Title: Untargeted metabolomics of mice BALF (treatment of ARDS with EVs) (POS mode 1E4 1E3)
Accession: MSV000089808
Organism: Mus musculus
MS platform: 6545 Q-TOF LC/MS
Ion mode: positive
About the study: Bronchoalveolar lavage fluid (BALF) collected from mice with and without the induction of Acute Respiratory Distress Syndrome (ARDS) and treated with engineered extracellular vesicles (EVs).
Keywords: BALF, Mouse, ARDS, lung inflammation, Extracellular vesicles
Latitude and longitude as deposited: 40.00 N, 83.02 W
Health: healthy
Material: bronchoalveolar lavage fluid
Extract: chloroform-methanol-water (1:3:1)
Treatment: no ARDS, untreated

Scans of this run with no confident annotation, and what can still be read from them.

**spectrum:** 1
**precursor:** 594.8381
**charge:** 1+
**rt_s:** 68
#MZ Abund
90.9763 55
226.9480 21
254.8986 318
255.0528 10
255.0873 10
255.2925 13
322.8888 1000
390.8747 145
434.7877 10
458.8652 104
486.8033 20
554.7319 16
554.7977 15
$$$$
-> Likely inorganic or metal-containing ion.

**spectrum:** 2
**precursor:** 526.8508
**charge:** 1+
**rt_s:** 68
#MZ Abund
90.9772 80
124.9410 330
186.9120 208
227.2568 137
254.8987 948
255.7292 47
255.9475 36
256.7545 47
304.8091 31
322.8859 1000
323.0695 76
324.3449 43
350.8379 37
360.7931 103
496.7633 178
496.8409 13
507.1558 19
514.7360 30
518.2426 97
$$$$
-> Likely inorganic or metal-containing ion.

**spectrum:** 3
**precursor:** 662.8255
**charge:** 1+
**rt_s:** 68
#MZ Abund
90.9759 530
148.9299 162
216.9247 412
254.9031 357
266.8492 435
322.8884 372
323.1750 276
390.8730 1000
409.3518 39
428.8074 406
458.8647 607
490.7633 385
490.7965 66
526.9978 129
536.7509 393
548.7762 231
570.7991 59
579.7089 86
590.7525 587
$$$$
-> Likely inorganic or metal-containing ion.

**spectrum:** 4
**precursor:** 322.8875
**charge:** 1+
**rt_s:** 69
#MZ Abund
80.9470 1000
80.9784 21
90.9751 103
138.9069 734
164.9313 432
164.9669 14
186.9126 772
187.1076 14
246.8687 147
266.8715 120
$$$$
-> Likely inorganic or metal-containing ion.

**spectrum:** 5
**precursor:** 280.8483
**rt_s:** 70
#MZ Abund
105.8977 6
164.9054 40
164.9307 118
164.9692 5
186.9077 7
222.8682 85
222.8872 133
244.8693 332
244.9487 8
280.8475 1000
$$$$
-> Likely inorganic or metal-containing ion.

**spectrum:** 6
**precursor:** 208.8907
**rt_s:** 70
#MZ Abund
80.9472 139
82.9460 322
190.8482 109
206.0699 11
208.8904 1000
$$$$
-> Likely inorganic or metal-containing ion.

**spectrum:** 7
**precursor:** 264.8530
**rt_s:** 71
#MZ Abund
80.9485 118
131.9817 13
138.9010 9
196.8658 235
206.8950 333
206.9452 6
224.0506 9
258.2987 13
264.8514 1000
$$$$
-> Likely inorganic or metal-containing ion.

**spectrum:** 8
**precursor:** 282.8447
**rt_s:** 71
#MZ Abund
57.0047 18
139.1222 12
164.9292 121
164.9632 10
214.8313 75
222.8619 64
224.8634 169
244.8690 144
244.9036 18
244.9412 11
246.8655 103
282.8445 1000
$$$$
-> Likely inorganic or metal-containing ion.

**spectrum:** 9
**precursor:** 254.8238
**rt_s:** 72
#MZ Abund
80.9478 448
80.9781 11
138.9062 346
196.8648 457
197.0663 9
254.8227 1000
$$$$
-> Likely inorganic or metal-containing ion.

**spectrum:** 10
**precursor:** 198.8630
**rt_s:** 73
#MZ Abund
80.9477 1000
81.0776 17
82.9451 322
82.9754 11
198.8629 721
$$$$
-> Likely inorganic or metal-containing ion. This scan alone may not settle the call.

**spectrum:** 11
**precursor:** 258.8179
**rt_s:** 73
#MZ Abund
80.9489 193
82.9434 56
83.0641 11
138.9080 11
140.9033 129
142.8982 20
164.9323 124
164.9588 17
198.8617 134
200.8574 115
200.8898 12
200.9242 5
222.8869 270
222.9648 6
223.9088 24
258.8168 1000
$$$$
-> Likely inorganic or metal-containing ion.

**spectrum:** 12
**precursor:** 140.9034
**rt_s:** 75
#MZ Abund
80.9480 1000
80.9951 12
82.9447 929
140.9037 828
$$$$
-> Ion formula CHCl3Na+; adduct and structure open.

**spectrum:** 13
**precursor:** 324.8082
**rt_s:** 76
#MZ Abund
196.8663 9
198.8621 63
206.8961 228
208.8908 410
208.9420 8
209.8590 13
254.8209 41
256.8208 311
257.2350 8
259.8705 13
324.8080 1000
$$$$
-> Likely inorganic or metal-containing ion.

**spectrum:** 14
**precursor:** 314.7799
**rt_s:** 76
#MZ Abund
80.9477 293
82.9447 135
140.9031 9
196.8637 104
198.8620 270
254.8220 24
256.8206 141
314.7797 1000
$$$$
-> Likely inorganic or metal-containing ion.

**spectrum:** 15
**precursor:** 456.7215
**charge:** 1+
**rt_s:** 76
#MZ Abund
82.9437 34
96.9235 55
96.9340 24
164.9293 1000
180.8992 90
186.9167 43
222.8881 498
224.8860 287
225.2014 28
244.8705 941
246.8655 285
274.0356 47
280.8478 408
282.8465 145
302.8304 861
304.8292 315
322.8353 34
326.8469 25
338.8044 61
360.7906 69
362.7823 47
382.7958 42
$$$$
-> Likely inorganic or metal-containing ion.

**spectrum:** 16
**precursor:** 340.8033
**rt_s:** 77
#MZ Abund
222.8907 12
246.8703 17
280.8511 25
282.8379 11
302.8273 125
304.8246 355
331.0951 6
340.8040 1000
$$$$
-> Likely inorganic or metal-containing ion.

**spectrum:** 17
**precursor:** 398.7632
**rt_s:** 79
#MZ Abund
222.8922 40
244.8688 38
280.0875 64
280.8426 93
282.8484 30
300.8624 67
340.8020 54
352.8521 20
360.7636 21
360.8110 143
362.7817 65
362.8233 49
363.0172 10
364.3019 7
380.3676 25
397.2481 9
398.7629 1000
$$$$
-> Likely inorganic or metal-containing ion.

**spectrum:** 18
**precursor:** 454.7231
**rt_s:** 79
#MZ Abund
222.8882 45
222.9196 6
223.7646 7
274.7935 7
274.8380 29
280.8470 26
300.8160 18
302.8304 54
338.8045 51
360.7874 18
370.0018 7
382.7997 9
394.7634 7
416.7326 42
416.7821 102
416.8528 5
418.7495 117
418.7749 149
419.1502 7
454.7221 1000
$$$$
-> Likely inorganic or metal-containing ion.

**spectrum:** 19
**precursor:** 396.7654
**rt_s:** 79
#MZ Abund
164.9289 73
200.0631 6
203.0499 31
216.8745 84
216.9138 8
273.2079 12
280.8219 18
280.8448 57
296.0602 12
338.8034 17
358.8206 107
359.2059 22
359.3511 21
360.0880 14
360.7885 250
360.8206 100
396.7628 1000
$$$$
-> Likely inorganic or metal-containing ion.

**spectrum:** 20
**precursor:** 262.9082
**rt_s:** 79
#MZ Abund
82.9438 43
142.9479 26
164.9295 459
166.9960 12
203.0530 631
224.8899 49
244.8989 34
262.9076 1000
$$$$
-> Likely inorganic or metal-containing ion.

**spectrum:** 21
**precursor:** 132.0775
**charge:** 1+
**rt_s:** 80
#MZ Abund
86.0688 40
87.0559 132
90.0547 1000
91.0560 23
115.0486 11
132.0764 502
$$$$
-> [M+H]+ of C4H9N3O2, probably Creatine, CN(CC(=O)O)C(=N)N. Class: Carboxylic acids and derivatives.
Chance of each structure for C4H9N3O2 [M+H]+: Creatine, CN(CC(=O)O)C(=N)N (86%); none of these (14%)
Peak assignments: 87.0559: C3H7N2O+ (loss of CH3NO); 90.0547: C3H8NO2+ (loss of CH2N2); 132.0764: precursor

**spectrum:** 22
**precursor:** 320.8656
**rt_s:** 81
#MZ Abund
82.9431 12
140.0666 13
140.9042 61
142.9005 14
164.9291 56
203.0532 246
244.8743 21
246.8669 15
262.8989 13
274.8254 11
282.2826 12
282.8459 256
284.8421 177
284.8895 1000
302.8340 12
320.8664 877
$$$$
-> Likely inorganic or metal-containing ion.
